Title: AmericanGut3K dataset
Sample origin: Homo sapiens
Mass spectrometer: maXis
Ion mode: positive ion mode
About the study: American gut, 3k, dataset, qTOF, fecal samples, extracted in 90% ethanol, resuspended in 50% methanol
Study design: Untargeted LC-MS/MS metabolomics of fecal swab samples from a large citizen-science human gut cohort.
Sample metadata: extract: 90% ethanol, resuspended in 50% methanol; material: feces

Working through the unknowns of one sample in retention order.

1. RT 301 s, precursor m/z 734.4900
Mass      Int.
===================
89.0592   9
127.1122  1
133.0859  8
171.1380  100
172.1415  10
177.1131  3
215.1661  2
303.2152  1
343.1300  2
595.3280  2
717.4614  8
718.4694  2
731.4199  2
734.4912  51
Likely CCCCCCCC(=O)OCCOCCOCCOCCOCCOCCOCCOCCOCCOCCOCCOCCOCCO (C34H68O15, [M+NH4]+). (p = 0.74).
Chance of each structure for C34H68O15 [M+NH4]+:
- 0.74 CCCCCCCC(=O)OCCOCCOCCOCCOCCOCCOCCOCCOCCOCCOCCOCCOCCO
- 0.04 CCCCC(CC)C(=O)OCCOCCOCCOCCOCCOCCOCCOCCOCCOCCOCCOCCOCCO
- 0.22 none of these
Peaks:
- m/z 89.0592 C4H9O2+ (*CCOCCO)
- m/z 133.0859 C6H13O3+ (*CCOCCOCCO)
- m/z 171.1380 C10H19O2+ (*CCOC(=O)CCCCCCC)
- m/z 717.4614 C34H69O15+
- m/z 734.4912 precursor

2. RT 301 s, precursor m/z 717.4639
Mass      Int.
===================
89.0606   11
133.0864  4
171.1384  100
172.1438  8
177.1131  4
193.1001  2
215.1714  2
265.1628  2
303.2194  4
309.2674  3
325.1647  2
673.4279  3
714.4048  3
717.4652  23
Best ion formula, uncertain: C34H69O15+. A better scan would help confirm this. (p = 0.72).
Chance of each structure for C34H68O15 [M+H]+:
- 0.09 CCCCCCCC(=O)OCCOCCOCCOCCOCCOCCOCCOCCOCCOCCOCCOCCOCCO
- 0.08 CCCCC(CC)C(=O)OCCOCCOCCOCCOCCOCCOCCOCCOCCOCCOCCOCCOCCO
- 0.83 none of these
Peaks:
- m/z 89.0606 C4H9O2+
- m/z 133.0864 C6H13O3+
- m/z 171.1384 C10H19O2+
- m/z 717.4652 precursor

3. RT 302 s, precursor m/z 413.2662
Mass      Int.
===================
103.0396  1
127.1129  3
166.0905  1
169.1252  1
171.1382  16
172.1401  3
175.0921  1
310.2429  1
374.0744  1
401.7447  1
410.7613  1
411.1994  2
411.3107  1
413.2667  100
Best ion formula, uncertain: C24H38NaO4+. (p = 0.68).
Peaks:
- m/z 103.0396 C4H7O3+
- m/z 127.1129 C8H15O+
- m/z 171.1382 C10H19O2+
- m/z 413.2667 precursor

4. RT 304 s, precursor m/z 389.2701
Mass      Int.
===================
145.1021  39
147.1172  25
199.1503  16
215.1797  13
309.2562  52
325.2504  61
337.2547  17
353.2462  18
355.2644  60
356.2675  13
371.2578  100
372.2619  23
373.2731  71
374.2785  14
Ion formula C24H37O4+; adduct and structure open. May be an in-source fragment.

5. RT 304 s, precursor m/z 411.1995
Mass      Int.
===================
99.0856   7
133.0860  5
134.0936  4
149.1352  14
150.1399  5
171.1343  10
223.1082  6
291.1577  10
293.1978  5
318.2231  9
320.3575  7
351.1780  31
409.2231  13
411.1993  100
Best ion formula, uncertain: C19H32NaO8+.

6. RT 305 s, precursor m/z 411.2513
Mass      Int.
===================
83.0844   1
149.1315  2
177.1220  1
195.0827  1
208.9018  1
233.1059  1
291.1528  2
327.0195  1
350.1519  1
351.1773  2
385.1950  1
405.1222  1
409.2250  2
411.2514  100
Best ion formula, uncertain: C24H36NaO4+. A better scan would help confirm this.

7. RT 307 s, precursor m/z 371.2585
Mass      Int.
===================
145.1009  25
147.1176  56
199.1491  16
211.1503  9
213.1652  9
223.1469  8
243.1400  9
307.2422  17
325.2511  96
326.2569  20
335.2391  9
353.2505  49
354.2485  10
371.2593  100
Ion formula C24H35O3+; adduct and structure open. A better scan would help confirm this.

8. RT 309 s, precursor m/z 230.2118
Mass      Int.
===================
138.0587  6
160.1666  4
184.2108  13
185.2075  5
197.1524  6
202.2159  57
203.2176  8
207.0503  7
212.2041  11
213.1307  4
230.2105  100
C13H28NO2+; most likely C13H27NO2 as [M+H]+. No structure assigned. A better scan would help confirm this. (p = 0.88).
Peaks:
- m/z 202.2159 C12H28NO+
- m/z 230.2105 precursor

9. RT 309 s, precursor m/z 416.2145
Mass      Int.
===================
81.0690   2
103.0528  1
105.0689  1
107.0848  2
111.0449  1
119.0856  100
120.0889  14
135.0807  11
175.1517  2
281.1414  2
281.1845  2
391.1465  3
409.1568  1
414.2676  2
Small ions: 135.0807 C9H11O+, 119.0856 C9H11+. No confident formula. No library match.

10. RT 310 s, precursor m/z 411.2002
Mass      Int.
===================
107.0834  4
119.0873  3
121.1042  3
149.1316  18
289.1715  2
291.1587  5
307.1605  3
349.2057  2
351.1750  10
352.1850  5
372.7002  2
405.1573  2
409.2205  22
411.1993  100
Ion formula C19H32NaO8+; adduct and structure open. A better scan would help confirm this.

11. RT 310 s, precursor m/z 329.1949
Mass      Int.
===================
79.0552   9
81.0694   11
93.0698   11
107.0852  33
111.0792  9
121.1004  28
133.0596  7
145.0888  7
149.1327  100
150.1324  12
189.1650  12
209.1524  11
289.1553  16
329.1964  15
C17H29O6+; most likely C17H28O6 as [M+H]+. No structure assigned. A better scan would help confirm this. (p = 0.87).
Peaks:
- m/z 79.0552 C6H7+
- m/z 81.0694 C6H9+
- m/z 93.0698 C7H9+
- m/z 107.0852 C8H11+
- m/z 149.1327 C11H17+
- m/z 189.1650 C14H21+
- m/z 329.1964 precursor

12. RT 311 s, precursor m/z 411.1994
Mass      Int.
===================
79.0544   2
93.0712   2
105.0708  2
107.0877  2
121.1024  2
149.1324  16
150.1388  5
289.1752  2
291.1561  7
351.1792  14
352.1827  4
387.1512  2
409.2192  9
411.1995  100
C19H32NaO8+; most likely C19H32O8 as [M+Na]+. No structure assigned. A better scan would help confirm this. (p = 0.84).
Peaks:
- m/z 79.0544 C6H7+
- m/z 105.0708 C8H9+
- m/z 149.1324 C11H17+
- m/z 291.1561 C15H24NaO4+
- m/z 351.1792 C17H28NaO6+
- m/z 411.1995 precursor

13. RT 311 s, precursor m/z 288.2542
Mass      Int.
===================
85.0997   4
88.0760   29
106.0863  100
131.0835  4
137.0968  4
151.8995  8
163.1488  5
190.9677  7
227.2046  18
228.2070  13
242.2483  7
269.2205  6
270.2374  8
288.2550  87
Tentatively CCCCCCCCCCCCCNC(CO)C(=O)O or a related isomer (C16H33NO3, [M+H]+). A better scan would help confirm this. (p = 0.69).
Chance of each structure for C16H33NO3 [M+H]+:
- 0.09 CCCCCCCCCCCCCNC(CO)C(=O)O
- 0.06 2-(dodecylamino)-4-hydroxybutanoic acid, CCCCCCCCCCCCNC(CCO)C(=O)O
- 0.85 none of these
Peaks:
- m/z 88.0760 C4H10NO+
- m/z 106.0863 C4H12NO2+
- m/z 137.0968 C9H13O+
- m/z 242.2483 C15H32NO+
- m/z 288.2550 precursor

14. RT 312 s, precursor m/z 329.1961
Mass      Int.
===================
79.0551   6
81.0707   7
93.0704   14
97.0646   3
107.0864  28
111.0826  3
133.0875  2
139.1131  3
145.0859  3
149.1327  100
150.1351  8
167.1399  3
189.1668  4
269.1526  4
C17H29O6+; most likely C17H28O6 as [M+H]+. No structure assigned. (p = 0.87).
Peaks:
- m/z 79.0551 C6H7+
- m/z 81.0707 C6H9+
- m/z 93.0704 C7H9+
- m/z 107.0864 C8H11+
- m/z 149.1327 C11H17+

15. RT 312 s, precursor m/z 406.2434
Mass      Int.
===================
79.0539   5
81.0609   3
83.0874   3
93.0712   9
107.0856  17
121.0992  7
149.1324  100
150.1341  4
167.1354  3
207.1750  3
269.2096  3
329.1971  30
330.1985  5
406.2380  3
Best ion formula, uncertain: C19H36NO8+. A better scan would help confirm this. (p = 0.80).
Peaks:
- m/z 79.0539 C6H7+
- m/z 107.0856 C8H11+
- m/z 149.1324 C11H17+
- m/z 329.1971 C17H29O6+

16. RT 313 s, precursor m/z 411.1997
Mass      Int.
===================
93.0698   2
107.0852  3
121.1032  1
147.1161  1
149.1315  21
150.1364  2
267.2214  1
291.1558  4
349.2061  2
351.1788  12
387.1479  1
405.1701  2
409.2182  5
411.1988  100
Ion formula C19H32NaO8+; adduct and structure open. A better scan would help confirm this.

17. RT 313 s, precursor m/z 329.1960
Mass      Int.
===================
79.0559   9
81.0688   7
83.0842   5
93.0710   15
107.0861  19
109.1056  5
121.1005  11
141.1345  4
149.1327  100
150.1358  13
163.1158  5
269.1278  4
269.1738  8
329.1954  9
C17H29O6+; most likely C17H28O6 as [M+H]+. No structure assigned. A better scan would help confirm this. (p = 0.88).
Peaks:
- m/z 93.0710 C7H9+
- m/z 107.0861 C8H11+
- m/z 121.1005 C9H13+
- m/z 149.1327 C11H17+
- m/z 329.1954 precursor

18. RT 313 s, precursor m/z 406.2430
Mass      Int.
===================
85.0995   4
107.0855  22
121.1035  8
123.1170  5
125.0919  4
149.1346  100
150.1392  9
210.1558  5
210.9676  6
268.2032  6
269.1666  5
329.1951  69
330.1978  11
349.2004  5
Best ion formula, uncertain: C19H36NO8+. A better scan would help confirm this. Some main peaks are unassigned, so the spectrum may be mixed.

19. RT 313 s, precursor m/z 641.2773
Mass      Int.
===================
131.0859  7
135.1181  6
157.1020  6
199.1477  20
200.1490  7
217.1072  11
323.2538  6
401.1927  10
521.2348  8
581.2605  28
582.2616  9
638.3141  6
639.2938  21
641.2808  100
Small ions: 157.1020 C12H13+, 131.0859 C10H11+. No confident formula. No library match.

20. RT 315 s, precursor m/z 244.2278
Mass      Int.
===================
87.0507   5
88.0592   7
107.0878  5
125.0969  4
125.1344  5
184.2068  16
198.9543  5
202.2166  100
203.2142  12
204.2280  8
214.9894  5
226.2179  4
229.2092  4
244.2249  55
Losses from the precursor: C2H2O to 202.2166, C2H4O2 to 184.2068. Ranked ion formulas (unconfirmed): C14H30NO2+ 0.77. If right, neutral C14H29NO2, [M+H]+. Assuming C14H30NO2+: fragment formulas: 226.2179 C14H28NO+, 202.2166 C12H28NO+, 184.2068 C12H26N+, 125.0969 C8H13O+. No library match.

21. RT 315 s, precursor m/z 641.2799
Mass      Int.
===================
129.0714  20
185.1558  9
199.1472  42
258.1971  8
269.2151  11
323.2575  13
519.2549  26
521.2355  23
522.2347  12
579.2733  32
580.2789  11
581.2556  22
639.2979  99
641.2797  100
No confident formula. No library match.

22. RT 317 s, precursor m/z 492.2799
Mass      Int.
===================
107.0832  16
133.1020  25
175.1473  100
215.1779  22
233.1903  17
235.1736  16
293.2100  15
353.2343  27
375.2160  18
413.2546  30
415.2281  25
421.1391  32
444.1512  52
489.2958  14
Best ion formula, uncertain: C23H42NO10+.

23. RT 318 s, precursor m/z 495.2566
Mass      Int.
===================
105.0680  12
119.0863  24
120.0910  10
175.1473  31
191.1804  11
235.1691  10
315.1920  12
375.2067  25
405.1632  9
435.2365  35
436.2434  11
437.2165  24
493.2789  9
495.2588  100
Best ion formula, uncertain: C24H40NaO9+.

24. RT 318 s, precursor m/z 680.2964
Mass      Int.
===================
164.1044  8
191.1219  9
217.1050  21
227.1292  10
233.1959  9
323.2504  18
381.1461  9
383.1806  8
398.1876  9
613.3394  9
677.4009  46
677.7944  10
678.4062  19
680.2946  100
No confident formula. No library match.

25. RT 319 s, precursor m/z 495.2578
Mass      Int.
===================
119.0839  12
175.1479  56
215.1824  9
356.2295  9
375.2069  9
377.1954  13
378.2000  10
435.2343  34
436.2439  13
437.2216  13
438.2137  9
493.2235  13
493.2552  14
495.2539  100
No confident formula. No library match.

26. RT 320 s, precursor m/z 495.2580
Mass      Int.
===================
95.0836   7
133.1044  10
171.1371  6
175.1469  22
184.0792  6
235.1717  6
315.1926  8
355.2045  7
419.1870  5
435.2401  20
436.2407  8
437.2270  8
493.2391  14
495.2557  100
Best ion formula, uncertain: C24H40NaO9+. A better scan would help confirm this.

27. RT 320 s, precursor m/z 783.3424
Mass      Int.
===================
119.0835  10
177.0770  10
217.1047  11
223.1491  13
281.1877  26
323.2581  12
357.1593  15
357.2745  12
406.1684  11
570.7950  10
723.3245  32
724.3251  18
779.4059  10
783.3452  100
Best ion formula, uncertain: C36H56NaO17+.

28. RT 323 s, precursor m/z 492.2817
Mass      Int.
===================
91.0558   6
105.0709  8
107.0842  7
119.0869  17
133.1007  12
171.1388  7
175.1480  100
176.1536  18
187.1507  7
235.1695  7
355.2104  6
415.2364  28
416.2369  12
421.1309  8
C23H42NO10+; most likely C23H38O10 as [M+NH4]+. No structure assigned. A better scan would help confirm this. (p = 0.87).
Peaks:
- m/z 105.0709 C8H9+
- m/z 133.1007 C10H13+
- m/z 171.1388 C10H19O2+
- m/z 175.1480 C13H19+
- m/z 235.1695 C15H23O2+

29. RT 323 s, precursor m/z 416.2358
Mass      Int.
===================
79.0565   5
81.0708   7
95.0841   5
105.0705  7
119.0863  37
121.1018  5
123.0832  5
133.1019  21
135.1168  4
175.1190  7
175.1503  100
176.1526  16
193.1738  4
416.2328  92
Best ion formula, uncertain: C23H34N3O2S+. A better scan would help confirm this.
